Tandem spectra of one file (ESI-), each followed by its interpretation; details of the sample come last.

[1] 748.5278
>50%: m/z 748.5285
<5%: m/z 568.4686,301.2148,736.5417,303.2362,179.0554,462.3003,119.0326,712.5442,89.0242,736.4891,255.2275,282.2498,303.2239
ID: Best ion formula, uncertain: C43H75NO7P-. Estimated probability 0.51. Elutes at 78 s. Energy setting: 30.
Peak formulas, by exact mass: m/z 89.0242 C3H5O3- | m/z 301.2148 C20H29O2- | m/z 462.3003 C23H45NO6P- | m/z 748.5285 C43H75NO7P- precursor

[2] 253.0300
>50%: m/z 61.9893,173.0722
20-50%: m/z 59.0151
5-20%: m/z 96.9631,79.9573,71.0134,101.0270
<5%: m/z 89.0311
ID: Neutral losses: SO3 to 173.0722. By mass alone: 71.0134 C3H3O2-, 59.0151 C2H3O2-. No formula scored well. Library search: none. The spectrum may be mixed. Elutes at 79 s. Energy setting: 30.

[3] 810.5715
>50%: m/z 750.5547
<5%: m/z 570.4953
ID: Likely formula C43H77NO9 ([M+CH3COO]-, ion C45H80NO11-). Estimated probability 0.79. Elutes at 79 s. Energy setting: 30.
Peak formulas, by exact mass: m/z 750.5547 C43H76NO9- (C2H4O2 lost)

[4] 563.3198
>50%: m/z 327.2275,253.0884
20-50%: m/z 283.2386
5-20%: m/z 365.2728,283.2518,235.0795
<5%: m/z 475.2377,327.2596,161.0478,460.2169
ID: Best ion formula, uncertain: C31H47O9-. This scan alone may not settle the call. Some main peaks are unassigned, so the spectrum may be mixed. Elutes at 80 s. Energy setting: 30.

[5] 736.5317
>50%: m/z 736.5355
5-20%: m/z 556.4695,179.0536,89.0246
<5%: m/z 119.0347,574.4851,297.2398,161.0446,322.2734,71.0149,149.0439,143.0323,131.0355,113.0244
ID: Best ion formula, uncertain: C42H74NO9-. Likely class: Sphingolipids. Estimated probability 0.84. Elutes at 80 s. Energy setting: 30.
Peak formulas, by exact mass: m/z 71.0149 C3H3O2- | m/z 89.0246 C3H5O3- | m/z 113.0244 C5H5O3- | m/z 119.0347 C4H7O4- | m/z 131.0355 C5H7O4- | m/z 149.0439 C5H9O5- | m/z 161.0446 C6H9O5- | m/z 297.2398 C18H33O3- | m/z 322.2734 C20H36NO2- | m/z 556.4695 C36H62NO3- | m/z 574.4851 C36H64NO4- | m/z 736.5355 C42H74NO9- precursor

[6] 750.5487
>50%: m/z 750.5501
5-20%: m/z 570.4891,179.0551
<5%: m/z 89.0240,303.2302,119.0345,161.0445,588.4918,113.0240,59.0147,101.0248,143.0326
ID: Best ion formula, uncertain: C43H76NO9-. This ion alone may not settle the call. Estimated probability 0.70. Elutes at 80 s. Energy setting: 30.
Peak formulas, by exact mass: m/z 59.0147 C2H3O2- | m/z 89.0240 C3H5O3- | m/z 101.0248 C4H5O3- | m/z 113.0240 C5H5O3- | m/z 119.0345 C4H7O4- | m/z 161.0445 C6H9O5- | m/z 179.0551 C6H11O6- | m/z 303.2302 C20H31O2- | m/z 570.4891 C37H64NO3- | m/z 750.5501 C43H76NO9- precursor

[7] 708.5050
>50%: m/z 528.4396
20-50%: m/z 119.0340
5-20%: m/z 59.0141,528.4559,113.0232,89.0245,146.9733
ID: Neutral losses: C6H12O6 to 528.4396. By mass alone: 59.0141 C2H3O2-. No formula scored well. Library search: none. Elutes at 81 s. Energy setting: 30.

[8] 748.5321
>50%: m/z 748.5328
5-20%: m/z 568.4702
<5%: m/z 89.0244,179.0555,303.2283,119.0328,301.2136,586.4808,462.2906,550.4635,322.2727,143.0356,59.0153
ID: Best ion formula, uncertain: C43H74NO9-. Estimated probability 0.58. Elutes at 81 s. Energy setting: 30.
Peak formulas, by exact mass: m/z 59.0153 C2H3O2- | m/z 89.0244 C3H5O3- | m/z 143.0356 C6H7O4- | m/z 179.0555 C6H11O6- | m/z 301.2136 C20H29O2- | m/z 322.2727 C20H36NO2- | m/z 462.2906 C26H40NO6- | m/z 568.4702 C37H62NO3- | m/z 586.4808 C37H64NO4- | m/z 748.5328 C43H74NO9- precursor

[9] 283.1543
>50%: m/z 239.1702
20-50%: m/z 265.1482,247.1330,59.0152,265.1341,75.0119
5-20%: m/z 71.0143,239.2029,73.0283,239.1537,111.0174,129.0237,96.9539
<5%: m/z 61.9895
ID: Composition C15H23O5-; not identified further. This scan alone may not settle the call. The spectrum may be mixed. Elutes at 83 s. Energy setting: 30.

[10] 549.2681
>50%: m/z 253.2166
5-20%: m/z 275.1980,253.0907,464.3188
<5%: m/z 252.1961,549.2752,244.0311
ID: Ranked ion formulas (unconfirmed): C24H41N2O12-, score 0.09. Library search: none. Elutes at 83 s. Energy setting: 30.

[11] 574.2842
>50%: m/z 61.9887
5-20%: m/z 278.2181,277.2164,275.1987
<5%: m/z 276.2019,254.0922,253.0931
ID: Best ion formula, uncertain: C25H50ClNO9P-. This ion alone may not settle the call. Estimated probability 0.52. Elutes at 84 s. Energy setting: 30.
Peak formulas, by exact mass: m/z 275.1987 C18H27O2- | m/z 277.2164 C18H29O2-

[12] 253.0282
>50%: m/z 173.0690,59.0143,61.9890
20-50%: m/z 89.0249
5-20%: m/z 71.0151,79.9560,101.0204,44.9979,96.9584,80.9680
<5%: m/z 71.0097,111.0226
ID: By mass alone: 71.0151 C3H3O2-, 59.0143 C2H3O2-. No formula scored well. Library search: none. The spectrum may be mixed. Elutes at 84 s. Energy setting: 30.

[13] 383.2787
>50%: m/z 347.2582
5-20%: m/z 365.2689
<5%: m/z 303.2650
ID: Likely formula C22H40O5 ([M-H]-, ion C22H39O5-). Likely class: Fatty Acyls. Estimated probability 0.86. Elutes at 84 s. Energy setting: 30.
Peak formulas, by exact mass: m/z 347.2582 C22H35O3- (2 H2O lost) | m/z 365.2689 C22H37O4- (H2O lost)
Candidates for C22H40O5 [M-H]-, with the chance of each: CCCCC(C)CC(O)CCC1C(O)CC(=O)C1CCCCCCC(=O)O (in silico): 7% | CCCCC(C)(O)CC=CC1C(O)CC(=O)C1CCCCCCC(O)CO: 3% | CCCCC(C)(C)C(O)CCC1C(O)CC(=O)C1CCCCCCC(=O)O (in silico): 3% | other: 87%

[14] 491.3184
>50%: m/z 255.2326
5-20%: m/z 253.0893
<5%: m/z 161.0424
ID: A weak lead: MGMG 16:0, C25H48O9, [M-H]-. Estimated probability 0.55. Elutes at 84 s. Energy setting: 30.
Peak formulas, by exact mass: m/z 255.2326 C16H31O2-

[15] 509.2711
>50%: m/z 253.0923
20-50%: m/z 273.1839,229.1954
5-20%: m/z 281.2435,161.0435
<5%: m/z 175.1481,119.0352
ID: Likely the lipid MGMG 18:5 (C27H42O9, [M-H]-). Estimated probability 0.80. Elutes at 84 s. Energy setting: 30.
Peak formulas, by exact mass: m/z 161.0435 C6H9O5- | m/z 229.1954 C17H25- | m/z 253.0923 C9H17O8- | m/z 273.1839 C18H25O2-

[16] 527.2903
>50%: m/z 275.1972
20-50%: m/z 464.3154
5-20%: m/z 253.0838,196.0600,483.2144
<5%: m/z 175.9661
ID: Best ion formula, uncertain: C27H43O10-. This ion alone may not settle the call. Elutes at 84 s. Energy setting: 30.

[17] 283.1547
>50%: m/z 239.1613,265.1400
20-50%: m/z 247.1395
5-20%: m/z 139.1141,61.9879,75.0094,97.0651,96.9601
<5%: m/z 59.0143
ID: Best ion formula, uncertain: C15H23O5-. This scan alone may not settle the call. The spectrum may be mixed. Elutes at 85 s. Energy setting: 30.

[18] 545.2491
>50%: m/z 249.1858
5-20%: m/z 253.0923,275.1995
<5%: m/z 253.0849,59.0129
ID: Likely the lipid MGMG 18:5 (C27H42O9, [M+Cl]-). This ion alone may not settle the call. Estimated probability 0.74. Elutes at 85 s. Energy setting: 30.
Peak formulas, by exact mass: m/z 249.1858 C16H25O2- | m/z 253.0923 C9H17O8- | m/z 275.1995 C18H27O2-

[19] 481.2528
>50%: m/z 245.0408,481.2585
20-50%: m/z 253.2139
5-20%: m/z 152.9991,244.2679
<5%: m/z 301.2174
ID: Best ion formula, uncertain: C22H42O9P-. This scan alone may not settle the call. Elutes at 86 s. Energy setting: 30.

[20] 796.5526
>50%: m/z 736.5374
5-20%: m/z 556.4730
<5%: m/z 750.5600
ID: Best ion formula, uncertain: C44H78NO11-. This ion alone may not settle the call. Estimated probability 0.67. Elutes at 86 s. Energy setting: 30.
Peak formulas, by exact mass: m/z 556.4730 C36H62NO3- | m/z 736.5374 C42H74NO9- (C2H4O2 lost)

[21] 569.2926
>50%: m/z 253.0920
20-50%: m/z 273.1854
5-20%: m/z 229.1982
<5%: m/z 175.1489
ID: A weak lead: MGMG 18:5, C27H42O9, [M+CH3COO]-. Estimated probability 0.57. Elutes at 86 s. Energy setting: 30.
Peak formulas, by exact mass: m/z 229.1982 C17H25- | m/z 253.0920 C9H17O8- | m/z 273.1854 C18H25O2-

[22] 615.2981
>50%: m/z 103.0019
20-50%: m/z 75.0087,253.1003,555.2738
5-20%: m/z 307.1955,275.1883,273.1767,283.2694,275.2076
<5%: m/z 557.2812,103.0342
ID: Neutral losses: C2H4O2 to 555.2738. By mass alone: 103.0019 C3H3O4-, 75.0087 C2H3O3-. No formula scored well. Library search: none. Elutes at 86 s. Energy setting: 30.

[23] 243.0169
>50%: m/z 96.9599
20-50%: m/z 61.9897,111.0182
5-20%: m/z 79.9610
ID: Composition C6H11O8S-; not identified further. This scan alone may not settle the call. Estimated probability 0.98. Elutes at 87 s. Energy setting: 30.
Peak formulas, by exact mass: m/z 96.9599 HO4S-

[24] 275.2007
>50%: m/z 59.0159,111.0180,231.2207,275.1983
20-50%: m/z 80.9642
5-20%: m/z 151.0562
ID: Best ion formula, uncertain: C18H27O2-. This scan alone may not settle the call. Some main peaks are unassigned, so the spectrum may be mixed. Elutes at 87 s. Energy setting: 30.

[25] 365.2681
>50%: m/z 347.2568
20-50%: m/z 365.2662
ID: Best ion formula, uncertain: C22H37O4-. Estimated probability 0.88. Elutes at 87 s. Energy setting: 30.
Peak formulas, by exact mass: m/z 347.2568 C22H35O3- (H2O lost) | m/z 365.2662 C22H37O4- precursor

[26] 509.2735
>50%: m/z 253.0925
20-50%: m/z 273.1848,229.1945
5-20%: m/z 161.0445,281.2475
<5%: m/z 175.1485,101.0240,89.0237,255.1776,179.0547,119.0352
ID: Likely the lipid MGMG 18:5 (C27H42O9, [M-H]-). Estimated probability 0.80. Elutes at 87 s. Energy setting: 30.
Peak formulas, by exact mass: m/z 161.0445 C6H9O5- | m/z 229.1945 C17H25- | m/z 253.0925 C9H17O8- | m/z 273.1848 C18H25O2- | m/z 281.2475 C18H33O2-

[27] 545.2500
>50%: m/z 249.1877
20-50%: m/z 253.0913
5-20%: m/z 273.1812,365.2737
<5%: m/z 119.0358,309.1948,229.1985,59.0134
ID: A weak lead: MGMG 18:5, C27H42O9, [M+Cl]-. This ion alone may not settle the call. Estimated probability 0.60. Elutes at 87 s. Energy setting: 30.
Peak formulas, by exact mass: m/z 119.0358 C4H7O4- | m/z 249.1877 C16H25O2- | m/z 253.0913 C9H17O8-

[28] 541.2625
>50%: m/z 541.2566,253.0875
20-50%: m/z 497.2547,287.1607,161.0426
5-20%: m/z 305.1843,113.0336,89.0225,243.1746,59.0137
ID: By mass alone: 113.0336 C4H5N2O2-, 89.0225 C3H5O3-, 59.0137 C2H3O2-. No formula scored well. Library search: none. Elutes at 88 s. Energy setting: 30.

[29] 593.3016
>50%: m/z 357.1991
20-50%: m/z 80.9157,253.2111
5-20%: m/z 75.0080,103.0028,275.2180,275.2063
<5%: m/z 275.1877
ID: By mass alone: 103.0028 C3H3O4-, 75.0080 C2H3O3-. No formula scored well. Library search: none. Elutes at 88 s. Energy setting: 30.

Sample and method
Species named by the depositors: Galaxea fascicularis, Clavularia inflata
Mass spectrometer: ABI Sciex 6600 TripleTOF
Study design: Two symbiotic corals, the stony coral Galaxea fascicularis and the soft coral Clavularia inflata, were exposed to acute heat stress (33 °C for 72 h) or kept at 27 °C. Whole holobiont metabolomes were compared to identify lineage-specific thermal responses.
Method: HILIC, negative mode
Treatment: heat stress (33 °C)
Time: 72 h
Material: whole coral holobiont
Run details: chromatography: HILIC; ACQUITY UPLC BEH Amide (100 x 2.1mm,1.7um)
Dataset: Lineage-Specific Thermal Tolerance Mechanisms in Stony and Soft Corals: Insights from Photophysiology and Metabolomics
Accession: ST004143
